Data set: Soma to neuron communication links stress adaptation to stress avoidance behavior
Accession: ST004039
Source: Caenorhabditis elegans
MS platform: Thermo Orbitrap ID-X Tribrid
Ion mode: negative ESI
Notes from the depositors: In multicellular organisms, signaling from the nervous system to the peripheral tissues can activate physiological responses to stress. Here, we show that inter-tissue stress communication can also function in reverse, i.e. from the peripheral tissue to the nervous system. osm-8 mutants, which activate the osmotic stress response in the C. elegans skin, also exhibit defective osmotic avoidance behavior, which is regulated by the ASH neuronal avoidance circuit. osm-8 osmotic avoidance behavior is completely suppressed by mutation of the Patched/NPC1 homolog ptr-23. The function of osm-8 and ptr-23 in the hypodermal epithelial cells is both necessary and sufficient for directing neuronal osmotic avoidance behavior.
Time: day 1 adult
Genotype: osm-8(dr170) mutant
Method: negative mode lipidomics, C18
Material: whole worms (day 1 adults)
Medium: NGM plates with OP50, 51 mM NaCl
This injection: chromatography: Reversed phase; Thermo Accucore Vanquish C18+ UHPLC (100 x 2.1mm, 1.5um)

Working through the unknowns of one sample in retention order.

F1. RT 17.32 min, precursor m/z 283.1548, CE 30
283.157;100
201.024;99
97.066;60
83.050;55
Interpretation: Best ion formula, uncertain: C15H23O5-. The spectrum may be mixed.
Annotated peaks: 83.050 C5H7O-; 97.066 C6H9O-; 283.157 precursor

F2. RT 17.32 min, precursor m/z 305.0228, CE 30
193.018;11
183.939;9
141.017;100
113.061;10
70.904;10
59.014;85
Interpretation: Reads as salt cluster ion (C8H12O8Na3-). The spectrum may be mixed.

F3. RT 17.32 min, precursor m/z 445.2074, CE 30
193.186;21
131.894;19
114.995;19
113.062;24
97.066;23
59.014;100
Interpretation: Best ion formula, uncertain: C21H33O10-. The spectrum may be mixed.
Annotated peaks: 59.014 C2H3O2-; 97.066 C6H9O-; 113.062 C6H9O2-
